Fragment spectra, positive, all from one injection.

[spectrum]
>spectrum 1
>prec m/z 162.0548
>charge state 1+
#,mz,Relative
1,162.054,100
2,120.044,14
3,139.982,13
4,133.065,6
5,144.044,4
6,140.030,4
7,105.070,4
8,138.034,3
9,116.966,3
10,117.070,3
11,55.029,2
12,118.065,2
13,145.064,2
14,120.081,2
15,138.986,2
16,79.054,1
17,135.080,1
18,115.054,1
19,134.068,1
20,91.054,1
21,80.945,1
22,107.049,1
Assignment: Likely formula C9H7NO2 ([M+H]+, ion C9H8NO2+). It comes off at 3.1 min.

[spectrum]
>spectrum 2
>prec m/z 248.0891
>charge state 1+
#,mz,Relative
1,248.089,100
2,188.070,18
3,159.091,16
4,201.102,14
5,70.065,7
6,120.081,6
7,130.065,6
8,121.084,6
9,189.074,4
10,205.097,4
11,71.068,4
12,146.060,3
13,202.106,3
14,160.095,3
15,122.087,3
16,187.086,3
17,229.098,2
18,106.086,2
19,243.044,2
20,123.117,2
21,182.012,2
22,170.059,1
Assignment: Best ion formula, uncertain: C11H15NNaO4+. A better scan would help confirm this. It comes off at 3.1 min.

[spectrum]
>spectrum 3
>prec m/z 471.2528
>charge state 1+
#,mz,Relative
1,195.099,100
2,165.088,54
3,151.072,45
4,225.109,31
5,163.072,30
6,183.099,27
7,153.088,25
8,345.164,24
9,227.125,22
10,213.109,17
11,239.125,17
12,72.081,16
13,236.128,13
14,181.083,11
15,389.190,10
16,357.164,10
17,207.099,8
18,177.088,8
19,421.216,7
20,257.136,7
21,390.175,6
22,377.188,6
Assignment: Small ions: 72.081 C4H10N+. It comes off at 3.1 min.

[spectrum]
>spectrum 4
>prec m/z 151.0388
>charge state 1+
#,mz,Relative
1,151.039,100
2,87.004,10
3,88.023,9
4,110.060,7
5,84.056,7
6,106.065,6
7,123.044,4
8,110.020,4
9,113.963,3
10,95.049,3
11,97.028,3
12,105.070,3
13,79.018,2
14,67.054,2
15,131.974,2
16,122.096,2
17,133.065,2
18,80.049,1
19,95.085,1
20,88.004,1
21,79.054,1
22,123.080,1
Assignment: The ion is C8H7O3+. A better scan would help confirm this. It comes off at 3.1 min.

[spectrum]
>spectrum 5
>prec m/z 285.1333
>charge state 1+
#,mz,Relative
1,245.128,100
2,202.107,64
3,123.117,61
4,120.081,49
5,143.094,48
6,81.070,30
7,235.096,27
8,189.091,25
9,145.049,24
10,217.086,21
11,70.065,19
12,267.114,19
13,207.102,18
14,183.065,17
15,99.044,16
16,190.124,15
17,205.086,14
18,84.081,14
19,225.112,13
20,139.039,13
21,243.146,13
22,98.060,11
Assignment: Precursor loses C2H4O2 to 225.112. Small ions: 145.049 C6H9O4+, 139.039 C7H7O3+, 123.117 C9H15+, 120.081 C8H10N+, 99.044 C5H7O2+, 98.060 C5H8NO+, 84.081 C5H10N+, 81.070 C6H9+, 70.065 C4H8N+. It comes off at 3.1 min.

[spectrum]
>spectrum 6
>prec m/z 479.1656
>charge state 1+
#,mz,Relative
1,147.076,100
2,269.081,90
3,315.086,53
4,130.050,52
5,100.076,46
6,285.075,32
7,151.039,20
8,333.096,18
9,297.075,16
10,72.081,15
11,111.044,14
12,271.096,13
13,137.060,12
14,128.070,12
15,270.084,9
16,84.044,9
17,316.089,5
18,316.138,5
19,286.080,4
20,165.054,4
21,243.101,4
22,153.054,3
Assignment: Best ion formula, uncertain: C22H27N2O10+. It comes off at 3.2 min.
Peaks: m/z 72.081 C4H10N+; m/z 84.044 C4H6NO+; m/z 100.076 C5H10NO+; m/z 111.044 C6H7O2+; m/z 128.070 C6H10NO2+; m/z 130.050 C5H8NO3+; m/z 137.060 C8H9O2+; m/z 147.076 C5H11N2O3+; m/z 151.039 C8H7O3+; m/z 269.081 C16H13O4+; m/z 271.096 C16H15O4+; m/z 285.075 C16H13O5+; m/z 297.075 C17H13O5+; m/z 315.086 C17H15O6+; m/z 316.138 C14H22NO7+; m/z 333.096 C17H17O7+

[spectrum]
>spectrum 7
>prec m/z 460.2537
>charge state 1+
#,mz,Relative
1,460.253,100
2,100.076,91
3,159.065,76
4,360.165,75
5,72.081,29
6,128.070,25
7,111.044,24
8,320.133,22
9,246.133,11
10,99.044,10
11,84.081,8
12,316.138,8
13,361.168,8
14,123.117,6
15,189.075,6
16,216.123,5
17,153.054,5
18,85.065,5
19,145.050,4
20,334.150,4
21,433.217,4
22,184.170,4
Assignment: Likely formula C22H37NO9 ([M+H]+, ion C22H38NO9+). A better scan would help confirm this. It comes off at 3.2 min.
Peaks: m/z 72.081 C4H10N+; m/z 84.081 C5H10N+; m/z 85.065 C5H9O+; m/z 99.044 C5H7O2+; m/z 100.076 C5H10NO+; m/z 111.044 C6H7O2+; m/z 123.117 C9H15+; m/z 128.070 C6H10NO2+; m/z 145.050 C6H9O4+; m/z 153.054 C8H9O3+; m/z 159.065 C7H11O4+; m/z 184.170 C11H22NO+; m/z 189.075 C8H13O5+; m/z 216.123 C10H18NO4+; m/z 246.133 C11H20NO5+; m/z 316.138 C14H22NO7+; m/z 320.133 C13H22NO8+; m/z 334.150 C14H24NO8+; m/z 360.165 C16H26NO8+; m/z 460.253 C22H38NO9+ (precursor)
Chance of each structure for C22H37NO9 [M+H]+: COC(=O)CCC(=O)OCCOC(=O)CCC(=O)OCCN1C(C)(C)CC(O)CC1(C)C (in silico), p=0.13; other, p=0.87

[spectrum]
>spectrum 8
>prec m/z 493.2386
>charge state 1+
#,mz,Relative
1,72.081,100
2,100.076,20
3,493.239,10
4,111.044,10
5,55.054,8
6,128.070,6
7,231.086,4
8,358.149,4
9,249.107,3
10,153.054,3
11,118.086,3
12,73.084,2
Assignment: Best ion formula, uncertain: C21H37N2O11+. Another ion of the same compound would help confirm this. It comes off at 3.2 min.
Peaks: m/z 55.054 C4H7+; m/z 72.081 C4H10N+; m/z 100.076 C5H10NO+; m/z 111.044 C6H7O2+; m/z 128.070 C6H10NO2+; m/z 231.086 C10H15O6+; m/z 358.149 C16H24NO8+; m/z 493.239 C21H37N2O11+ (precursor)

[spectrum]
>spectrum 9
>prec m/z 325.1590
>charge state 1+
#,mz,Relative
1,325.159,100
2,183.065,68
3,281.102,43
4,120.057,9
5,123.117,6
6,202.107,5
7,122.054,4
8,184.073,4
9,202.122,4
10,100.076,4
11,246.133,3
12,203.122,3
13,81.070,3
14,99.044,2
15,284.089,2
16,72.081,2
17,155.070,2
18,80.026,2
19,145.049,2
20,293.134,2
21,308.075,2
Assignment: [M+Na]+ of C11H22N6O4; best candidate, uncertain: COCN(COC)c1nc(N)nc(N(COC)COC)n1. Another ion of the same compound would help confirm this. It comes off at 3.2 min.
Peaks: m/z 81.070 C6H9+; m/z 100.076 C5H10NO+; m/z 325.159 C11H22N6NaO4+ (precursor)

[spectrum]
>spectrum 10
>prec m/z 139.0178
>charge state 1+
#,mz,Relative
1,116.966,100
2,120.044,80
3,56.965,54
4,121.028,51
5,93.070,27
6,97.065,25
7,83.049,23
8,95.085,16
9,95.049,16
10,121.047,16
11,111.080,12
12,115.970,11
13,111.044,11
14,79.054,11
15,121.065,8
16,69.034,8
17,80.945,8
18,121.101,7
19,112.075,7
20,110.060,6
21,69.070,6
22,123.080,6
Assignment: Unassigned. It comes off at 3.2 min.

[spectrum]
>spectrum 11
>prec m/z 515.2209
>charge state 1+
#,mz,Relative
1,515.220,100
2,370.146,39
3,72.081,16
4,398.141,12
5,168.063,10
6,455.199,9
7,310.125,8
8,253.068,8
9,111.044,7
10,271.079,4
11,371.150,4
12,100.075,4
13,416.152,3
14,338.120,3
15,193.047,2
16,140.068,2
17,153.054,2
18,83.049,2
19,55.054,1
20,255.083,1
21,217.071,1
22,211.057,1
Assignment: Best ion formula, uncertain: C21H36N2NaO11+. It comes off at 3.2 min.
Peaks: m/z 72.081 C4H10N+; m/z 100.075 C5H10NO+; m/z 111.044 C6H7O2+; m/z 140.068 C5H11NNaO2+; m/z 153.054 C8H9O3+; m/z 168.063 C6H11NNaO3+; m/z 193.047 C8H10NaO4+; m/z 253.068 C10H14NaO6+; m/z 271.079 C10H16NaO7+; m/z 310.125 C13H21NNaO6+; m/z 338.120 C14H21NNaO7+; m/z 370.146 C15H25NNaO8+; m/z 398.141 C16H25NNaO9+; m/z 416.152 C16H27NNaO10+; m/z 455.199 C19H32N2NaO9+; m/z 515.220 C21H36N2NaO11+ (precursor)

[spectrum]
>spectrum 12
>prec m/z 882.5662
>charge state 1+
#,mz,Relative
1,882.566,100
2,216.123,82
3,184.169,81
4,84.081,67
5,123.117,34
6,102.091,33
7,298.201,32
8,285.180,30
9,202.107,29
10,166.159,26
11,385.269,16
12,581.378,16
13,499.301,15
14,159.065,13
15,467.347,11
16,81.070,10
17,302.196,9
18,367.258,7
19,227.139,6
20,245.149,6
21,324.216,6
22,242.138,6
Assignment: Small ions: 166.159 C11H20N+, 159.065 C7H11O4+, 123.117 C9H15+, 102.091 C5H12NO+, 84.081 C5H10N+, 81.070 C6H9+. It comes off at 3.2 min.

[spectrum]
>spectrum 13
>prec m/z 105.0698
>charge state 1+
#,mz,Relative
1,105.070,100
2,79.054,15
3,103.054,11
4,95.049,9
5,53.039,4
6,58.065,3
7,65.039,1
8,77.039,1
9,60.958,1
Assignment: The ion is C8H9+. It comes off at 3.2 min.

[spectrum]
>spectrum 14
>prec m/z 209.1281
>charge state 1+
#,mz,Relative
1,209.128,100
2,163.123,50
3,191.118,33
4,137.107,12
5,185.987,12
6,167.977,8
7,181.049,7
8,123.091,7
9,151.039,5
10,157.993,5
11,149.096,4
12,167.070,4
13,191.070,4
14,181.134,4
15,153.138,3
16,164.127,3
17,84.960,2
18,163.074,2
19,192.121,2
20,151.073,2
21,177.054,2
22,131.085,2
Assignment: The ion is C11H17N2O2+. A better scan would help confirm this. It comes off at 3.2 min.
Peaks: m/z 123.091 C7H11N2+; m/z 137.107 C8H13N2+; m/z 149.096 C10H13O+; m/z 153.138 C9H17N2+; m/z 163.123 C10H15N2+; m/z 181.134 C10H17N2O+; m/z 191.118 C11H15N2O+; m/z 209.128 C11H17N2O2+ (precursor)

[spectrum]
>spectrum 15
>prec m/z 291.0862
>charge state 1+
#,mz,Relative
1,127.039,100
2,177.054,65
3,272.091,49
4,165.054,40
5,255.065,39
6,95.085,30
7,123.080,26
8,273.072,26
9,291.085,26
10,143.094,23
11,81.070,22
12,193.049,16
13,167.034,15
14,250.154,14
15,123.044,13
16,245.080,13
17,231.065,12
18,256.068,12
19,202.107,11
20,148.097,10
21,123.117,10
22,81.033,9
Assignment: Likely formula C15H14O6 ([M+H]+, ion C15H15O6+). It comes off at 3.2 min.
Peaks: m/z 81.033 C5H5O+; m/z 81.070 C6H9+; m/z 95.085 C7H11+; m/z 123.044 C7H7O2+; m/z 123.080 C8H11O+; m/z 127.039 C6H7O3+; m/z 165.054 C9H9O3+; m/z 167.034 C8H7O4+; m/z 177.054 C10H9O3+; m/z 193.049 C10H9O4+; m/z 231.065 C13H11O4+; m/z 245.080 C14H13O4+; m/z 255.065 C15H11O4+; m/z 291.085 C15H15O6+ (precursor)

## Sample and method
Organism or sample type: Alternaria
Mass spectrometer: Q Exactive
Sample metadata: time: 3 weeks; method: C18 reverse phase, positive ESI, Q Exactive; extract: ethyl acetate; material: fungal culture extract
Study: Chemical and Genetic Fungal Diversity
